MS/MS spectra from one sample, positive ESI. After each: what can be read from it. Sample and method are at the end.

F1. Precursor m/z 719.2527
[139.8674, 6%]
[301.0895, 14%] <C11H18NaO8+>
[449.4479, 7%]
[719.2501, 100%] <C33H44NaO16+ precursor>
Ion formula probably C33H44NaO16+. RT 4.9 min.

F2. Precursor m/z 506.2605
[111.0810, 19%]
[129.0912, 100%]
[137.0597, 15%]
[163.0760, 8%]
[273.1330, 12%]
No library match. Candidate ion formulas, none certain: C23H40NO11+, score 0.81. If right, neutral C23H36O11, [M+NH4]+. Under C23H40NO11+: main product ions: 273.1330 C13H21O6+, 163.0760 C10H11O2+, 137.0597 C8H9O2+, 129.0912 C7H13O2+, 111.0810 C7H11O+. RT 4.5 min.

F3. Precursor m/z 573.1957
[53.9030, 1%]
[58.9355, 2%]
[170.2148, 2%]
[185.0421, 2%] <C6H10NaO5+>
[203.1640, 2%] <C11H23O3+>
[298.8356, 2%]
[336.3302, 3%]
[399.0966, 3%]
[410.1324, 4%] <C21H23NaO7+•>
[411.1422, 13%] <C21H24NaO7+>
[573.1945, 100%] <C27H34NaO12+ precursor>
Ion C27H34NaO12+, likely [M+Na]+ of C27H34O12; structure open. This scan alone may not settle the call. RT 4.4 min.
Ranked candidates for C27H34O12 [M+Na]+: Tracheloside, COc1ccc(CC2COC(=O)C2(O)Cc2ccc(OC3OC(CO)C(O)C(O)C3O)c(OC)c2)cc1OC (9%); Eucommin A, COc1cc(C2OCC3C(c4cc(OC)c(OC5OC(CO)C(O)C(O)C5O)c(OC)c4)OCC23)ccc1O (4%); something else (87%)

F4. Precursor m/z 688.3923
[95.0497, 15%] <C6H7O+>
[96.0421, 3%]
[97.0294, 3%]
[97.0652, 35%] <C6H9O+>
[113.0600, 100%] <C6H9O2+>
[115.0755, 4%]
[145.0495, 9%] <C6H9O4+>
[145.0855, 9%] <C7H13O3+>
[239.0916, 5%] <C12H15O5+>
[257.1024, 7%] <C12H17O6+>
[275.1125, 12%] <C12H19O7+>
[293.1901, 9%] <C21H25O+>
[303.1979, 5%]
[311.2006, 9%] <C21H27O2+>
[329.2111, 39%] <C21H29O3+>
[347.2213, 27%] <C21H31O4+>
[365.2314, 43%] <C21H33O5+>
Ion C34H58NO13+, likely [M+NH4]+ of C34H54O13; structure open. Class: Steroids and steroid derivatives. RT 4.9 min.

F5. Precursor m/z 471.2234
[83.0861, 16%] <C6H11+>
[85.0289, 21%] <C4H5O2+>
[87.0809, 3%]
[111.0808, 26%] <C7H11O+>
[127.0390, 8%] <C6H7O3+>
[129.0911, 100%] <C7H13O2+>
[131.0494, 6%] <C9H7O+>
[137.0597, 49%] <C8H9O2+>
[145.0499, 5%] <C6H9O4+>
[151.0751, 7%] <C9H11O2+>
[163.0751, 25%] <C10H11O2+>
[165.0913, 3%]
[175.0752, 10%] <C11H11O2+>
[177.0912, 4%] <C11H13O2+>
[181.0865, 4%] <C10H13O3+>
[191.0698, 5%] <C11H11O3+>
[203.0708, 6%] <C12H11O3+>
[209.0803, 9%] <C11H13O4+>
[221.0798, 4%]
[229.0858, 4%] <C14H13O3+>
[255.1234, 5%]
[265.1075, 4%]
[273.1333, 5%] <C13H21O6+>
[289.1069, 5%] <C16H17O5+>
[307.1172, 5%] <C16H19O6+>
Ion formula probably C24H31N4O6+. This scan alone may not settle the call. RT 4.5 min.

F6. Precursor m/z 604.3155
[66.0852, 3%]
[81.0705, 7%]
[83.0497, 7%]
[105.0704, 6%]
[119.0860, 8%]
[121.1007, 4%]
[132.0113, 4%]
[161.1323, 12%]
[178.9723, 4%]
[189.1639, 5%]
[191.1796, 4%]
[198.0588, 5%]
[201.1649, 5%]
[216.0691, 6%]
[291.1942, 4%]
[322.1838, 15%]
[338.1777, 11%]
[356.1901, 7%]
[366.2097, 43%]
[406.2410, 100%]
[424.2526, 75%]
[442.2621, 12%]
Composition C25H50NO15+; not identified further. This scan alone may not settle the call. RT 4.9 min.

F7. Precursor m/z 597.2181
[71.0498, 15%] <C4H7O+>
[72.0532, 3%]
[85.0289, 25%] <C4H5O2+>
[86.0322, 4%]
[129.0546, 10%] <C6H9O3+>
[207.0648, 6%] <C11H11O4+>
[287.0548, 100%] <C15H11O6+>
[288.0583, 84%]
[289.0602, 84%]
Ion formula probably C28H37O14+. RT 4.5 min.

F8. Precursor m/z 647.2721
[140.0709, 8%] <C7H10NO2+>
[204.0655, 9%] <C11H10NO3+>
[206.0808, 7%] <C11H12NO3+>
[243.1125, 10%] <C14H15N2O2+>
[285.1232, 100%] <C16H17N2O3+>
[301.1180, 14%] <C16H17N2O4+>
[303.1336, 65%] <C16H19N2O4+>
[313.1180, 9%] <C17H17N2O4+>
[336.3955, 5%]
[345.1474, 4%]
[474.1639, 6%]
[629.2588, 4%] <C34H37N4O8+ (loss of H2O)>
Ion C34H39N4O9+, likely [M+H]+ of C34H38N4O9; structure open. This scan alone may not settle the call. RT 4.9 min.
Ranked candidates for C34H38N4O9 [M+H]+: COC(=O)C1C(=O)c2c([nH]c(Cc3[nH]c(C=O)c(C)c3CCO)c2C)C1c1[nH]c(C=C2NC(=O)C(CO)=C2C)c(C)c1CCC(=O)O (in silico) (11%); something else (89%)

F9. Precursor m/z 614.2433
[85.0289, 24%] <C4H5O2+>
[129.0548, 10%] <C6H9O3+>
[167.0702, 5%] <C9H11O3+>
[175.0388, 7%] <C10H7O3+>
[207.0651, 100%] <C11H11O4+>
[287.0547, 55%] <C15H11O6+>
[288.0573, 4%]
[317.0593, 7%]
[325.0060, 3%]
[326.0650, 18%] <C17H12NO6+>
[361.0227, 11%]
[379.0335, 5%]
[385.0223, 4%]
[403.0316, 9%]
[460.0831, 10%] <C18H20O14+•>
[471.1159, 5%] <C20H23O13+>
[487.0549, 3%]
[505.0653, 3%]
[531.0797, 6%]
[561.0907, 6%]
Ion formula probably C28H40NO14+. RT 4.5 min.

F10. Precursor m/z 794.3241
[71.0234, 4%]
[149.0598, 6%] <C9H9O2+>
[153.0546, 91%] <C8H9O3+>
[167.0702, 14%] <C9H11O3+>
[177.0552, 10%] <C10H9O3+>
[181.0865, 9%] <C10H13O3+>
[187.0749, 6%] <C12H11O2+>
[209.0811, 56%] <C11H13O4+>
[216.0469, 6%]
[216.0786, 6%]
[229.0864, 7%] <C14H13O3+>
[230.1703, 5%]
[247.0968, 6%] <C14H15O4+>
[307.0958, 24%] <C19H15O4+>
[325.1060, 44%] <C19H17O5+>
[336.2878, 5%]
[336.3230, 8%]
[336.3573, 7%]
[339.1227, 69%] <C20H19O5+>
[340.1280, 8%]
[341.1403, 8%] <C20H21O5+>
[351.1216, 8%] <C21H19O5+>
[357.1332, 100%] <C20H21O6+>
[369.1334, 11%] <C21H21O6+>
[370.1387, 5%]
[414.6848, 5%]
[433.7874, 6%]
[M+NH4]+ of C38H48O17; a weak lead is COc1cc(C(O)C(CO)Oc2c(OC)cc(C3OC(c4cc(OC)c(O)c(OC)c4)C4COCC34)cc2OC)ccc1OC1OC(CO)C(O)C(O)C1O or something close to it. Class: Lignan glycosides. RT 4.8 min.

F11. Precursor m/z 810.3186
[131.0492, 10%] <C9H7O+>
[163.0752, 20%] <C10H11O2+>
[167.0702, 42%] <C9H11O3+>
[175.0388, 5%] <C10H7O3+>
[207.0652, 100%] <C11H11O4+>
[209.0809, 4%]
[227.0914, 15%] <C11H15O5+>
[351.1075, 6%] <C17H19O8+>
[369.1196, 10%] <C17H21O9+>
Ion C38H52NO18+, likely [M+NH4]+ of C38H48O18; structure open. RT 4.7 min.

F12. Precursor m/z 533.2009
[57.0671, 5%]
[84.1192, 5%]
[161.0596, 9%] <C10H9O2+>
[167.0702, 100%] <C9H11O3+>
[175.0756, 23%] <C11H11O2+>
[187.0752, 25%] <C12H11O2+>
[191.0706, 9%] <C11H11O3+>
[191.1448, 6%]
[199.0748, 10%] <C13H11O2+>
[207.0650, 19%] <C11H11O4+>
[281.1168, 11%] <C18H17O3+>
[309.1120, 13%] <C19H17O4+>
[314.1184, 5%]
[321.1128, 16%] <C20H17O4+>
[341.1375, 35%] <C20H21O5+>
[353.1398, 15%] <C21H21O5+>
[435.1498, 6%]
[515.1149, 5%]
[M+H-H2O]+ of C27H34O12; a weak lead is COc1cc(C2Oc3c(OC)cc(C=CCO)cc3C2COC2OC(CO)C(O)C(O)C2O)cc(OC)c1O or something close to it. RT 4.5 min.

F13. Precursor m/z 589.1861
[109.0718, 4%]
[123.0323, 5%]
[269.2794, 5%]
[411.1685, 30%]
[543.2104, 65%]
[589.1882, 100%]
Ion formula probably C27H34NaO13+. This scan alone may not settle the call. RT 4.7 min.

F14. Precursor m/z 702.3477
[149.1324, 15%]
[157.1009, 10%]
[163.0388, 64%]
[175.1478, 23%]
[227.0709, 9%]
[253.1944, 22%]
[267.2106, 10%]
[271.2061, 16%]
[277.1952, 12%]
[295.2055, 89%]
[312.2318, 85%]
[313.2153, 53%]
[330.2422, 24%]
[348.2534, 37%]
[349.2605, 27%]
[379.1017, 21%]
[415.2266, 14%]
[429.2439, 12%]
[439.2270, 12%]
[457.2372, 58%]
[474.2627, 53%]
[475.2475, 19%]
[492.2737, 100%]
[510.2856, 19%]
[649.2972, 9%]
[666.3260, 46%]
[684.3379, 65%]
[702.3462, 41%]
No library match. Candidate ion formulas, none certain: C37H52NO12+, score 0.79. If right, neutral C37H51NO12, [M+H]+. Under C37H52NO12+: peaks explained: 684.3379 C37H50NO11+, 666.3260 C37H48NO10+, 510.2856 C30H40NO6+, 492.2737 C30H38NO5+, 475.2475 C30H35O5+, 474.2627 C30H36NO4+, 429.2439 C29H33O3+, 415.2266 C28H31O3+, 379.1017 C18H19O9+, 349.2605 C18H37O6+, 348.2534 C21H34NO3+, 330.2422 C21H32NO2+, 313.2153 C21H29O2+, 312.2318 C21H30NO+, 295.2055 C21H27O+, 277.1952 C21H25+, 271.2061 C19H27O+, 267.2106 C20H27+, 253.1944 C19H25+, 227.0709 C14H11O3+, 175.1478 C13H19+, 163.0388 C9H7O3+, 157.1009 C12H13+, 149.1324 C11H17+. Losses from the precursor: H2O to 684.3379, 2 H2O to 666.3260. RT 4.6 min.

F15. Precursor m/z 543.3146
[74.9281, 1%]
[358.8103, 1%]
[363.2508, 11%] <C20H36NaO4+>
[363.2923, 1%]
[365.2662, 15%] <C20H38NaO4+>
[492.4140, 1%]
[525.3002, 1%]
[525.6417, 1%]
[543.3137, 100%] <C26H48NaO10+ precursor>
Ion formula probably C26H48NaO10+. This scan alone may not settle the call. RT 4.7 min.

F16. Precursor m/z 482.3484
[81.0705, 19%] <C6H9+>
[85.0289, 39%] <C4H5O2+>
[95.0861, 18%] <C7H11+>
[97.0289, 9%] <C5H5O2+>
[97.0651, 4%] <C6H9O+>
[97.1016, 5%] <C7H13+>
[107.0856, 7%] <C8H11+>
[109.1013, 15%] <C8H13+>
[121.1013, 13%] <C9H13+>
[123.1171, 21%] <C9H15+>
[127.0389, 15%] <C6H7O3+>
[135.1165, 23%] <C10H15+>
[137.1323, 9%] <C10H17+>
[145.0495, 37%] <C6H9O4+>
[149.1324, 20%] <C11H17+>
[151.1482, 9%] <C11H19+>
[161.1326, 8%] <C12H17+>
[163.0599, 4%] <C6H11O5+>
[163.1478, 19%] <C12H19+>
[165.1637, 7%] <C12H21+>
[175.1477, 11%] <C13H19+>
[177.1642, 15%] <C13H21+>
[189.1638, 12%] <C14H21+>
[191.1794, 11%] <C14H23+>
[203.1798, 13%] <C15H23+>
[285.2574, 78%] <C21H33+>
[287.2743, 15%] <C21H35+>
[482.3476, 100%] <C27H48NO6+ precursor>
Ion C27H48NO6+, likely [M+NH4]+ of C27H44O6; structure open. RT 4.8 min.

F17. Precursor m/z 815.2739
[63.9495, 4%]
[163.0372, 5%] <C7H8NaO3+>
[219.0616, 6%]
[250.0818, 6%] <C11H15NaO5+•>
[336.2968, 9%]
[447.1643, 14%]
[516.3791, 5%]
[548.4206, 5%]
[557.1635, 21%]
[569.1619, 7%] <C27H30NaO12+>
[571.1802, 24%]
[576.1163, 5%]
[815.2721, 100%] <C38H48NaO18+ precursor>
Ion C38H48NaO18+, likely [M+Na]+ of C38H48O18; structure open. This scan alone may not settle the call. RT 4.7 min.

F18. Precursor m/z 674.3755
[81.0709, 4%]
[85.0290, 9%] <C4H5O2+>
[145.0494, 5%] <C6H9O4+>
[145.1009, 6%] <C11H13+>
[155.0858, 3%]
[159.1167, 3%]
[183.1161, 3%]
[234.8559, 4%]
[253.1951, 5%] <C19H25+>
[279.2103, 18%] <C21H27+>
[297.1876, 5%]
[297.2213, 100%] <C21H29O+>
[315.2308, 14%] <C21H31O2+>
[M+NH4]+ of C33H52O13; a weak lead is Carumbelloside I, CC(=O)C1CCC2(O)C3CC=C4CC(OC5OC(COC6OC(CO)C(O)C(O)C6O)C(O)C(O)C5O)CCC4(C)C3CCC12C or something close to it. RT 4.8 min.
Ranked candidates for C33H52O13 [M+NH4]+: Carumbelloside I, CC(=O)C1CCC2(O)C3CC=C4CC(OC5OC(COC6OC(CO)C(O)C(O)C6O)C(O)C(O)C5O)CCC4(C)C3CCC12C (18%); CC(=O)C1CCC2(O)C3CC=C4CC(OC5OC(CO)C(OC6OC(CO)C(O)C(O)C6O)C(O)C5O)CCC4(C)C3CCC12C (16%); something else (66%)

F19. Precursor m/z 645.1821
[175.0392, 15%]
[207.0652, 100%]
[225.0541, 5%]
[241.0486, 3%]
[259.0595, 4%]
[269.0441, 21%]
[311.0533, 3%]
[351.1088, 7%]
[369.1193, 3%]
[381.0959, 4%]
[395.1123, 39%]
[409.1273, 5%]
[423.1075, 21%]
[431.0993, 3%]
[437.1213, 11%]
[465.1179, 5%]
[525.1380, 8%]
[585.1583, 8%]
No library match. Candidate ion formulas, none certain: C31H33O15+, score 0.83. If right, neutral C31H32O15, [M+H]+. Under C31H33O15+: fragments: 585.1583 C29H29O13+, 525.1380 C27H25O11+, 465.1179 C25H21O9+, 437.1213 C24H21O8+, 423.1075 C23H19O8+, 409.1273 C23H21O7+, 395.1123 C22H19O7+, 381.0959 C21H17O7+, 351.1088 C17H19O8+, 269.0441 C15H9O5+, 225.0541 C14H9O3+, 207.0652 C11H11O4+, 175.0392 C10H7O3+. RT 4.7 min.

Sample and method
Organism: Pachypodium succulentum
Acquired on: Orbitrap Fusion
Setting: botanical garden, adult live plants
Material: leaf
Data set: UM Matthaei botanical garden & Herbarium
